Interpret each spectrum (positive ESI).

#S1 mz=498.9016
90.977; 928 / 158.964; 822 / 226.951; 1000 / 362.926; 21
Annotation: Likely salt cluster ion: C7H3O10F6Na6+. RT = 45 s

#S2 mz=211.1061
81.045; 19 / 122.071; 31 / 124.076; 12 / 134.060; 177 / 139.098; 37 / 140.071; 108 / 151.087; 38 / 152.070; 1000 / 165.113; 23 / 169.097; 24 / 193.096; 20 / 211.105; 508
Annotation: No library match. No confident formula. Fragments with one fitting formula: 152.070 C8H10NO2+, 140.071 C7H10NO2+. RT = 46 s

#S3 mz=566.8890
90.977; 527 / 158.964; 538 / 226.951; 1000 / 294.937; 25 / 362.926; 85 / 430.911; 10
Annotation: Likely inorganic or metal-containing ion. RT = 46 s

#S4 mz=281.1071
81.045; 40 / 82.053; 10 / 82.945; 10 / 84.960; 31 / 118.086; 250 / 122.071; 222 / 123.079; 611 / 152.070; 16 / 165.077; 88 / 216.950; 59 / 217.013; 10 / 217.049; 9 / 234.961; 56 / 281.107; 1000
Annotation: Likely formula C12H16N4O2S ([M+H]+, ion C12H17N4O2S+). This scan alone may not settle the call. RT = 46 s.
Assigned peaks: m/z 281.107 C12H17N4O2S+ precursor | m/z 165.077 C7H9N4O+ | m/z 123.079 C6H9N3+• | m/z 122.071 C6H8N3+ | m/z 118.086 C5H12NO2+ | m/z 81.045 C4H5N2+
Chance of each structure: 28% Cc1ncc(Cn2c(C)c(CCO)sc2=O)c(N)n1 as [M+H]+ | 11% Cc1ncc(C[n+]2csc(CCOO)c2C)c(N)n1 as [M]+ | 61% something else

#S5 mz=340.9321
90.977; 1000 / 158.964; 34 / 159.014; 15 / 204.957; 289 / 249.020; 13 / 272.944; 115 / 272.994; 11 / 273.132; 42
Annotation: Likely inorganic or metal-containing ion. RT = 47 s

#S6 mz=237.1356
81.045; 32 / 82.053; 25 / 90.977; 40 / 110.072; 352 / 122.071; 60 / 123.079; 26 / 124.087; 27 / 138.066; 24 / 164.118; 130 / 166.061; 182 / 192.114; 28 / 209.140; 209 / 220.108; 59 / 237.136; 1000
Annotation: Best ion formula, uncertain: C11H17N4O2+. The call may need more than this one scan. RT = 47 s.
Assigned peaks: m/z 237.136 C11H17N4O2+ precursor | m/z 220.108 C11H14N3O2+ (NH3 lost) | m/z 209.140 C10H17N4O+ (CO lost) | m/z 192.114 C10H14N3O+ (CH3NO lost) | m/z 166.061 C7H8N3O2+ (C4H9N lost) | m/z 164.118 C9H14N3+ (C2H3NO2 lost) | m/z 138.066 C6H8N3O+ (C5H9NO lost) | m/z 124.087 C6H10N3+ | m/z 122.071 C6H8N3+ | m/z 110.072 C5H8N3+ | m/z 81.045 C4H5N2+

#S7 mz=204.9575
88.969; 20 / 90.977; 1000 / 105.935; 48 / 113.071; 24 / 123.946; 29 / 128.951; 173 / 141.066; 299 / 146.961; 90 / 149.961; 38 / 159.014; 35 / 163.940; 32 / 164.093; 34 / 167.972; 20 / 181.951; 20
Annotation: Likely inorganic or metal-containing ion. RT = 48 s

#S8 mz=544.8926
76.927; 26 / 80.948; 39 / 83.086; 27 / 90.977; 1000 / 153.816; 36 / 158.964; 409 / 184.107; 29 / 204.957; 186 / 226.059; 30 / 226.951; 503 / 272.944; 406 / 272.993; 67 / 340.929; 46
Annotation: Likely inorganic or metal-containing ion. RT = 49 s

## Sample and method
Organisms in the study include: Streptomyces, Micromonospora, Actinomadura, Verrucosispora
Mass spectrometer: Q Exactive
Run details: method: Q Exactive, C18, positive mode; time: 7 days; material: bacterial culture crude extract; extract: ethyl acetate; strain: PTE-061; medium: medium A1
Project: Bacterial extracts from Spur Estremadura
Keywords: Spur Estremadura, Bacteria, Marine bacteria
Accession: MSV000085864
